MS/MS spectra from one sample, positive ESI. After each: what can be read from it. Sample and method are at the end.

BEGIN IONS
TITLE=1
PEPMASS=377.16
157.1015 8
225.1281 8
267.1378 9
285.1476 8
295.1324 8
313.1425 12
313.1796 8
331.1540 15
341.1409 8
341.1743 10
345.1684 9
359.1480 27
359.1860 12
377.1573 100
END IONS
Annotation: By mass alone: 157.1015 C12H13+. No formula scored well. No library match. RT 350 s.

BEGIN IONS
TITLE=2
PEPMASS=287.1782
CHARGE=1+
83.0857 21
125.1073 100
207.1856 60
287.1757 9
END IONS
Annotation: By mass alone: 125.1073 C7H13N2+, 83.0857 C6H11+. No formula scored well. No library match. RT 366 s.

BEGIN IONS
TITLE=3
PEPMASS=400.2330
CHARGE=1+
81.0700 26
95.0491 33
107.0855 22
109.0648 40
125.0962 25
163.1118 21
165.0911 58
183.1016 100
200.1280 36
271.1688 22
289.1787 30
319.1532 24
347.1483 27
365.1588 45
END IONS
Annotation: By mass alone: 163.1118 C11H15O+, 125.0962 C8H13O+, 109.0648 C7H9O+, 107.0855 C8H11+, 95.0491 C6H7O+, 81.0700 C6H9+. No formula scored well. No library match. RT 380 s.

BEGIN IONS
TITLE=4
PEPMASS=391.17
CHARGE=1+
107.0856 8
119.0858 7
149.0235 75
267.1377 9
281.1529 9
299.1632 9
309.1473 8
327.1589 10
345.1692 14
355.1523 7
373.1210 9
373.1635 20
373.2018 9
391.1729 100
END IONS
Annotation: Reads as calcium adduct ion (CaC16H33NO5S+). (p = 0.53). RT 371 s.

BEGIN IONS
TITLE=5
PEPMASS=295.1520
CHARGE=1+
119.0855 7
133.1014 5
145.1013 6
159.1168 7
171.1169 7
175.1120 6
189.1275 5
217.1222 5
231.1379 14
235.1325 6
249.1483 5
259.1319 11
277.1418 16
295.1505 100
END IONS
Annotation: By mass alone: 171.1169 C13H15+, 159.1168 C12H15+, 145.1013 C11H13+, 133.1014 C10H13+, 119.0855 C9H11+. No formula scored well. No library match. RT 357 s.

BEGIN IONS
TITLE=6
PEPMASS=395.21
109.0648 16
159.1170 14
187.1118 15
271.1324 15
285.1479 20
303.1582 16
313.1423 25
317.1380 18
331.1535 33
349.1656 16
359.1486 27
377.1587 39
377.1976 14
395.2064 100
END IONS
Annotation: By mass alone: 159.1170 C12H15+, 109.0648 C7H9O+. No formula scored well. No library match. RT 357 s.

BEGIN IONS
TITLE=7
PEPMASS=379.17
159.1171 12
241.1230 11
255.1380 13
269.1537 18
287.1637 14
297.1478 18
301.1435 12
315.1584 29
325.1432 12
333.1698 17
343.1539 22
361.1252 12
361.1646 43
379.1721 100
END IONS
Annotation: Reads as calcium adduct ion (CaC15H33NO5S+). (p = 0.60). RT 354 s.

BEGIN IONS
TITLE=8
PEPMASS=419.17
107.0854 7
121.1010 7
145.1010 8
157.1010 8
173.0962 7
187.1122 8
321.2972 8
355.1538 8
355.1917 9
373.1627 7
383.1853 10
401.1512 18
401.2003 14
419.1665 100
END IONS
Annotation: By mass alone: 157.1010 C12H13+, 145.1010 C11H13+, 121.1010 C9H13+, 107.0854 C8H11+. No formula scored well. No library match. RT 381 s.

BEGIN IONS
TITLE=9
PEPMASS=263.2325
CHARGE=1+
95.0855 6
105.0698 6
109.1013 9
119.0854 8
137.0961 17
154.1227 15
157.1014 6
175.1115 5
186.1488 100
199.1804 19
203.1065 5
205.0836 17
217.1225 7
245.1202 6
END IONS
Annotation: No formula scored well. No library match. RT 352 s.

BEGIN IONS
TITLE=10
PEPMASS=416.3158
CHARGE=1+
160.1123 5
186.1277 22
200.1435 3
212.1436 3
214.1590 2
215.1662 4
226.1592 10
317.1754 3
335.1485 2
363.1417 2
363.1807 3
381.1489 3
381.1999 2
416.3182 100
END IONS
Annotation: By mass alone: 160.1123 C11H14N+. No formula scored well. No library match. RT 376 s.

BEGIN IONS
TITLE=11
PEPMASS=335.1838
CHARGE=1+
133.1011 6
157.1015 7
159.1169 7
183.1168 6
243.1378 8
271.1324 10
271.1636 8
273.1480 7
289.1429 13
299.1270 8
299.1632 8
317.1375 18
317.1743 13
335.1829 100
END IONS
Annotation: By mass alone: 159.1169 C12H15+, 157.1015 C12H13+, 133.1011 C10H13+. No formula scored well. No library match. RT 370 s.

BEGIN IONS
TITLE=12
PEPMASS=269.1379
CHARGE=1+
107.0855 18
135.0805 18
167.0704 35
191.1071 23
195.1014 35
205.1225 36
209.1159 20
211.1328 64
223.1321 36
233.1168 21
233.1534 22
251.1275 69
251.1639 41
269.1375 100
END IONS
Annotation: By mass alone: 135.0805 C9H11O+, 107.0855 C8H11+. No formula scored well. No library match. RT 379 s.

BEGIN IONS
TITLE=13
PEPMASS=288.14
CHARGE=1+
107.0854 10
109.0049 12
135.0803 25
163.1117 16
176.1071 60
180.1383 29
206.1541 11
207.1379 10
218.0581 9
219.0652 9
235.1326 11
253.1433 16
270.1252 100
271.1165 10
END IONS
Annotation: By mass alone: 163.1117 C11H15O+, 135.0803 C9H11O+, 107.0854 C8H11+. No formula scored well. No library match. RT 378 s.

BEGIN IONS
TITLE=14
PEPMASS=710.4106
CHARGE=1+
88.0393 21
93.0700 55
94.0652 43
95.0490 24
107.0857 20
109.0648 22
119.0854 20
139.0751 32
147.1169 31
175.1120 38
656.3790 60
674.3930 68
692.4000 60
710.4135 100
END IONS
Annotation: By mass alone: 147.1169 C11H15+, 119.0854 C9H11+, 109.0648 C7H9O+, 107.0857 C8H11+, 95.0490 C6H7O+, 94.0652 C6H8N+, 93.0700 C7H9+, 88.0393 C3H6NO2+. No formula scored well. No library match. RT 361 s.

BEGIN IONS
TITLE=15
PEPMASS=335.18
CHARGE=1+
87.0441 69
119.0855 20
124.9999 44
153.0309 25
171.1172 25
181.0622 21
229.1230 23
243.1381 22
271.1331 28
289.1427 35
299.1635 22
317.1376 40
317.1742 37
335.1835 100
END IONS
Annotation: By mass alone: 171.1172 C13H15+, 119.0855 C9H11+, 87.0441 C4H7O2+. No formula scored well. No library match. RT 376 s.

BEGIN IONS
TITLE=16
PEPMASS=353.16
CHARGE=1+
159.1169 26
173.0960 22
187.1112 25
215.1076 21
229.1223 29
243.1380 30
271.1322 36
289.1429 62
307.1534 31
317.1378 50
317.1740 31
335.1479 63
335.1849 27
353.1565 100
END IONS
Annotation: By mass alone: 159.1169 C12H15+. No formula scored well. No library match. RT 351 s.

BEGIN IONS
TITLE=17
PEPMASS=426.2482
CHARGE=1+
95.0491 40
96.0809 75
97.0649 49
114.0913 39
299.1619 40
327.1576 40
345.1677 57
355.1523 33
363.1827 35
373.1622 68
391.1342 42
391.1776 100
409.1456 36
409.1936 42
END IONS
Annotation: By mass alone: 114.0913 C6H12NO+, 97.0649 C6H9O+, 96.0809 C6H10N+, 95.0491 C6H7O+. No formula scored well. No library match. RT 357 s.

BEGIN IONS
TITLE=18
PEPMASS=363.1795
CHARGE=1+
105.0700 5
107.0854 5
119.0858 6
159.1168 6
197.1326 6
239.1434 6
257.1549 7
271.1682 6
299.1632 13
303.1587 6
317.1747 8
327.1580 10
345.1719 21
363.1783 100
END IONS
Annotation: By mass alone: 159.1168 C12H15+, 119.0858 C9H11+, 107.0854 C8H11+, 105.0700 C8H9+. No formula scored well. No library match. RT 385 s.

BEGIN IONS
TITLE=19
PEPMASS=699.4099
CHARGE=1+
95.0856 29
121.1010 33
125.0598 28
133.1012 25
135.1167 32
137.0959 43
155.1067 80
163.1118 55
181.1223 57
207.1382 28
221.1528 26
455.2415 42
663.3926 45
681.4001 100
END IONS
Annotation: By mass alone: 163.1118 C11H15O+, 155.1067 C9H15O2+, 137.0959 C9H13O+, 135.1167 C10H15+, 133.1012 C10H13+, 125.0598 C7H9O2+, 121.1010 C9H13+, 95.0856 C7H11+. No formula scored well. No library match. RT 346 s.

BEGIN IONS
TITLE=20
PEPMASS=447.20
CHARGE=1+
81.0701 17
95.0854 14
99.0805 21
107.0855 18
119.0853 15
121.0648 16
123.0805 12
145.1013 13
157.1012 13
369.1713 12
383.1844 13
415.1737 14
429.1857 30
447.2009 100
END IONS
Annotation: By mass alone: 157.1012 C12H13+, 145.1013 C11H13+, 123.0805 C8H11O+, 121.0648 C8H9O+, 119.0853 C9H11+, 107.0855 C8H11+, 99.0805 C6H11O+, 95.0854 C7H11+, 81.0701 C6H9+. No formula scored well. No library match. RT 385 s.

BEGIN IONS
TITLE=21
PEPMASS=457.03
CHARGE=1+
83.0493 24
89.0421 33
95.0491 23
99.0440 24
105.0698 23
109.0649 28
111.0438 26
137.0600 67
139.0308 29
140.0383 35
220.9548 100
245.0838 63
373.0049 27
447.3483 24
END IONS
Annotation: By mass alone: 137.0600 C8H9O2+, 111.0438 C6H7O2+, 109.0649 C7H9O+, 105.0698 C8H9+, 99.0440 C5H7O2+, 95.0491 C6H7O+, 83.0493 C5H7O+. No formula scored well. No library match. RT 359 s.

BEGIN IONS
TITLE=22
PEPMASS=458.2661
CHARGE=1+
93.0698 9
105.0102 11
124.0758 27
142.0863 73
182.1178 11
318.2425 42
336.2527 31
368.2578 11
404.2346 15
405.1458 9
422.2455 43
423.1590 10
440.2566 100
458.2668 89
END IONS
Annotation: By mass alone: 142.0863 C7H12NO2+, 124.0758 C7H10NO+, 93.0698 C7H9+. No formula scored well. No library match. RT 365 s.

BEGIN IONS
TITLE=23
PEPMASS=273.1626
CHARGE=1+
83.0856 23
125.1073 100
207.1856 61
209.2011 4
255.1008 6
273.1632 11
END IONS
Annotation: By mass alone: 125.1073 C7H13N2+, 83.0856 C6H11+. No formula scored well. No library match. RT 383 s.

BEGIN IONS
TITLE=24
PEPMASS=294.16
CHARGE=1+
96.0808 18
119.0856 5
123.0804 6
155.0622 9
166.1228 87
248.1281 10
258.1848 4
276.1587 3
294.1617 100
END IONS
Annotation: By mass alone: 123.0804 C8H11O+, 119.0856 C9H11+, 96.0808 C6H10N+. No formula scored well. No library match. RT 364 s.

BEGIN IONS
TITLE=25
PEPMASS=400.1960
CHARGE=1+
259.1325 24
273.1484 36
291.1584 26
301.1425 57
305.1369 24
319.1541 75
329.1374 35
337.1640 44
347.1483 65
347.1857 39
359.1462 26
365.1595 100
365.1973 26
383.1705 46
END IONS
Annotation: No formula scored well. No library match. RT 363 s.

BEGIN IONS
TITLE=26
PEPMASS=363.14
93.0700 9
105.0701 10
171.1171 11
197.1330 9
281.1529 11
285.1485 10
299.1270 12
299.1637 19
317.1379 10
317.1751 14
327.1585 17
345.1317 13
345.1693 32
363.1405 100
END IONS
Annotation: By mass alone: 171.1171 C13H15+, 105.0701 C8H9+, 93.0700 C7H9+. No formula scored well. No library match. RT 364 s.

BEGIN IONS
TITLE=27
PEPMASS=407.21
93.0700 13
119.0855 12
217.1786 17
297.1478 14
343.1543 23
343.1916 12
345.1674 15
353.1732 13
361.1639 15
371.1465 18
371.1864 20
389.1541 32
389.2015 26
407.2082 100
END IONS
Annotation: Reads as calcium adduct ion (CaC18H38NO4Cl+). (p = 0.56). RT 368 s.

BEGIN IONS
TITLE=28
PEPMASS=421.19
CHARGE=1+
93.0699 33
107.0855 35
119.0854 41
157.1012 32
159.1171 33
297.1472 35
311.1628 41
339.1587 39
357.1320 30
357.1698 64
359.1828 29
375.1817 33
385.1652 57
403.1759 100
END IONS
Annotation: By mass alone: 159.1171 C12H15+, 157.1012 C12H13+, 119.0854 C9H11+, 107.0855 C8H11+, 93.0699 C7H9+. No formula scored well. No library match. RT 347 s.

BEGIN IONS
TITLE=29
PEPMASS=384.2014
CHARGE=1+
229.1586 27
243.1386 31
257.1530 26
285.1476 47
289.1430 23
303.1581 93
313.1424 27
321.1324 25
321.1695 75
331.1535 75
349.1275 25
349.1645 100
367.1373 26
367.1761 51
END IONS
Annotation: No formula scored well. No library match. RT 370 s.

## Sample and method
Source given for the study: environmental samples
Mass spectrometer: Q Exactive
This injection: material: coral reef seawater dissolved organic matter; setting: coral reef; extract: PPL solid phase extraction
Title: Coral Reef DOM - HRAMP
Repository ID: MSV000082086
